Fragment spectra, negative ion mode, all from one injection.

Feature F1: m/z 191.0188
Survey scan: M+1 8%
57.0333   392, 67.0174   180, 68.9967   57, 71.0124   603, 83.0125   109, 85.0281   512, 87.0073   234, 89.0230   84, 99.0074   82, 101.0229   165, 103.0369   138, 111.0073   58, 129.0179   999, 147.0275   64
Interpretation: The ion is C6H7O7-. Observed at 390 s. CE 35.

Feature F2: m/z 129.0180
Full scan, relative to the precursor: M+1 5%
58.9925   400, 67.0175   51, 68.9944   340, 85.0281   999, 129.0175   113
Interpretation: Ion formula probably C5H5O4-. Observed at 394 s. CE 35.

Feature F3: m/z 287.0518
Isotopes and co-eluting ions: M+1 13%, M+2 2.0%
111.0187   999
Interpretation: Ion formula probably C10H11N2O8-. Observed at 397 s. CE 35.
Chance of each structure for C10H12N2O8 [M-H]-: 16% Orotidine, O=C(O)c1cc(=O)[nH]c(=O)n1C1OC(CO)C(O)C1O; 84% none of these

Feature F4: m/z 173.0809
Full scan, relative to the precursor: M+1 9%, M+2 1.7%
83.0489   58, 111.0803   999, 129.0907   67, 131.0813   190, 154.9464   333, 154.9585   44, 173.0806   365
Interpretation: C8H13O4-; most likely C8H14O4 as [M-H]-. No structure assigned. Observed at 400 s. CE 35.

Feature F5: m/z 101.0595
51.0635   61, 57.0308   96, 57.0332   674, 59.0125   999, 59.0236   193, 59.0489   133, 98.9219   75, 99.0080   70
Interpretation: Precursor loses C3H6 to 59.0125. The spectrum may be mixed. Observed at 404 s. CE 35.

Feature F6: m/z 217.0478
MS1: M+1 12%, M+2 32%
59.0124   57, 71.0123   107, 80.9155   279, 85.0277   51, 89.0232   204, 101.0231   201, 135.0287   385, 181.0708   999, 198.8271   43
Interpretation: Tentatively Mannitol, OCC(O)C(O)C(O)C(O)CO or a related isomer (C6H14O6, [M+Cl]-). Observed at 407 s. CE 35.

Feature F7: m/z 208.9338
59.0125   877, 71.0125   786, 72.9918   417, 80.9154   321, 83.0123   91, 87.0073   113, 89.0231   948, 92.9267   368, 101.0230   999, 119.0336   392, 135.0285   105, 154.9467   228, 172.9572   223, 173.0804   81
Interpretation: Precursor loses HCl to 172.9572. Observed at 407 s. CE 35.

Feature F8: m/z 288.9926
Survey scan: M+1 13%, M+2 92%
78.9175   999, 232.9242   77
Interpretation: Likely inorganic or metal-containing ion. Observed at 410 s. CE 35.

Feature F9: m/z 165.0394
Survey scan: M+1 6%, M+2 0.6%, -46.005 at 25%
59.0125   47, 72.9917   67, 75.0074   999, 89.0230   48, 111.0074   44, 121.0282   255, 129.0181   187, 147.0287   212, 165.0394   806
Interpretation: Precursor loses H2O to 147.0287, 2 H2O to 129.0181. Observed at 414 s. CE 35.

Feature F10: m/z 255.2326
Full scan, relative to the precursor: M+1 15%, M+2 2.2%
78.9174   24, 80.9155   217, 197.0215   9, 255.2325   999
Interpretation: The ion is C16H31O2-. Observed at 414 s. CE 35.

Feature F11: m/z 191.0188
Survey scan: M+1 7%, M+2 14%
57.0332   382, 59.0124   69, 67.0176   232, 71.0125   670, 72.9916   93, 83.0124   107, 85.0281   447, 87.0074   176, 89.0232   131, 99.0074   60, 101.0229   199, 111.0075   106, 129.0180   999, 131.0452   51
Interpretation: The ion is C6H7O7-. Observed at 417 s. CE 35.

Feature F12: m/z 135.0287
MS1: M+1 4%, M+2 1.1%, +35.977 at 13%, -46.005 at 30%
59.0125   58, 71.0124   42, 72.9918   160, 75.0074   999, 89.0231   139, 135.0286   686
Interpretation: Precursor loses CH2O2 to 89.0231, C2H4O2 to 75.0074. Observed at 420 s. CE 35.

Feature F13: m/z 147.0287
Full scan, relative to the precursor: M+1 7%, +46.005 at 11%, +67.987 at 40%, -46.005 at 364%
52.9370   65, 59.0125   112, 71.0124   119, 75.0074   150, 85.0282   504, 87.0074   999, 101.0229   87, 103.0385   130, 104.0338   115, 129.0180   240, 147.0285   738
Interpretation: Precursor loses H2O to 129.0180, CO2 to 103.0385, C2H4O2 to 87.0074. Observed at 423 s. CE 35.

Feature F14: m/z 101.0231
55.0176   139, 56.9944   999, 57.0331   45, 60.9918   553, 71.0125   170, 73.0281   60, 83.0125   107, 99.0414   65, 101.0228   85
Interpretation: No annotation. The spectrum may be mixed. Observed at 430 s. CE 35.

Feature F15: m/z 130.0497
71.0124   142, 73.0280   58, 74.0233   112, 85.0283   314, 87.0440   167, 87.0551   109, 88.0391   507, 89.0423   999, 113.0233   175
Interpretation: Precursor loses C2H2O to 88.0391, CH3NO to 85.0283. The spectrum may be mixed. Observed at 432 s. CE 35.

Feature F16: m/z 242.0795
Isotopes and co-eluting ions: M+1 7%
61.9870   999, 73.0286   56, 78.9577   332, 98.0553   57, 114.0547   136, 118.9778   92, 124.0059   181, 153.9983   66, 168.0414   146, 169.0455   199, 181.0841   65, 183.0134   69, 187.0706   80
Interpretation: The ion is C7H17NO6P-. A better scan would help confirm this. Observed at 433 s. CE 35.

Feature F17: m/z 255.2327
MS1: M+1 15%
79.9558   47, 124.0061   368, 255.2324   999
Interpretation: Ion formula probably C16H31O2-. Observed at 439 s. CE 35.

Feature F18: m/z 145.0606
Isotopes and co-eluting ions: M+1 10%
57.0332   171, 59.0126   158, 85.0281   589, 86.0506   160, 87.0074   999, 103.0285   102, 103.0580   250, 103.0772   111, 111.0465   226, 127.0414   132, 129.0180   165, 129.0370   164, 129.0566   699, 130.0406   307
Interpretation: Not annotated. Observed at 442 s. CE 40.

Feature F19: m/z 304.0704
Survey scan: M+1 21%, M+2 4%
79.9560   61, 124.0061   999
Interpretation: Ion formula probably C8H18NO9S-. Another ion of the same compound would help confirm this. Observed at 445 s. CE 35.

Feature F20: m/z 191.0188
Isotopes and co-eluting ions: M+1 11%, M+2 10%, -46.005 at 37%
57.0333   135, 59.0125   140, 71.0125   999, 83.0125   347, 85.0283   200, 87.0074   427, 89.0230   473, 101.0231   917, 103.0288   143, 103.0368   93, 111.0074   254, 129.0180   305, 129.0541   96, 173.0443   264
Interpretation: The ion is C6H7O7-. A better scan would help confirm this. Observed at 448 s. CE 35.

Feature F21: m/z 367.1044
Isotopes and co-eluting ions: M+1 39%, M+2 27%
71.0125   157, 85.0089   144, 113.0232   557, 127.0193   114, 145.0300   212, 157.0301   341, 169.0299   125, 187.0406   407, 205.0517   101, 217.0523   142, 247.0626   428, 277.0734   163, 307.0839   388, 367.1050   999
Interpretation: Formula candidates: C18H15N4O5-, score 0.09. Precursor loses C2H4O2 to 307.0839, C6H10O5 to 205.0517, C6H12O6 to 187.0406. Observed at 448 s. CE 35.

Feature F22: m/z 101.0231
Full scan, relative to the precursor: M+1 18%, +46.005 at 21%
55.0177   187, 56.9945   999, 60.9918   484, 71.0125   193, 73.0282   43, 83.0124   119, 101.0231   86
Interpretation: Precursor loses H2O to 83.0124, CH2O to 71.0125, CH2O2 to 55.0177. Observed at 454 s. CE 35.

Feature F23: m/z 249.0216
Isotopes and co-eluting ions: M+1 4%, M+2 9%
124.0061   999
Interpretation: Ion formula probably C4H13N2O6S2-. Observed at 458 s. CE 35.

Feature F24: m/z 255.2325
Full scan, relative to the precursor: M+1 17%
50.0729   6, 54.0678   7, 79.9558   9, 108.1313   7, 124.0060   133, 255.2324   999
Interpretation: Ion formula probably C16H31O2-. Observed at 464 s. CE 35.

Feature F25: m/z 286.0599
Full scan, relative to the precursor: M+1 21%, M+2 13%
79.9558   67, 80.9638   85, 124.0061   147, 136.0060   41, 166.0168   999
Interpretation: C8H16NO8S-; most likely C8H17NO8S as [M-H]-. No structure assigned. Observed at 464 s. CE 35.

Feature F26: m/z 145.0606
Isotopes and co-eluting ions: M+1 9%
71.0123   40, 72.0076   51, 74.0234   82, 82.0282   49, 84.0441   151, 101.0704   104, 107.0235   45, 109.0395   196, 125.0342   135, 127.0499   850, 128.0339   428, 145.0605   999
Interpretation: Precursor loses NH3 to 128.0339, H2O to 127.0499, 2 H2O to 109.0395, CO2 to 101.0704. Observed at 467 s. CE 35.

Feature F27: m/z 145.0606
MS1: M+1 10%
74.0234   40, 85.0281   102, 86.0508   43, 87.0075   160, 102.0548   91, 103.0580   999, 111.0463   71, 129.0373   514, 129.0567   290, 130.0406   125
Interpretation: Unknown. Observed at 470 s. CE 40.

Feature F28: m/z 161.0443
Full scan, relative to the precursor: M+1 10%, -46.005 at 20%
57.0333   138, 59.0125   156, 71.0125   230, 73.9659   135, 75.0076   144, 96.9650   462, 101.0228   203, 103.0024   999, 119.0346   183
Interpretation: The ion is C6H9O5-. A better scan would help confirm this. Observed at 470 s. CE 35.

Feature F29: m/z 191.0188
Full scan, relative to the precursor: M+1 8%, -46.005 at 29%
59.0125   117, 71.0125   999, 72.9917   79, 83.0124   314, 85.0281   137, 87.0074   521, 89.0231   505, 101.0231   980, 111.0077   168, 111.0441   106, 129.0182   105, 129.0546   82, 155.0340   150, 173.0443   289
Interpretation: Ion formula probably C6H7O7-. A better scan would help confirm this. Observed at 473 s. CE 35.

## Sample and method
Organism: Mus musculus
Mass spectrometer: Thermo Q Exactive Orbitrap
Time: embryonic day 12
Treatment: 13C-glucose infusion of dam for 3 hours
Material: fetal heart
Health: diabetic pregnancy (hyperglycemic)
Genotype: Akita diabetic dam
Run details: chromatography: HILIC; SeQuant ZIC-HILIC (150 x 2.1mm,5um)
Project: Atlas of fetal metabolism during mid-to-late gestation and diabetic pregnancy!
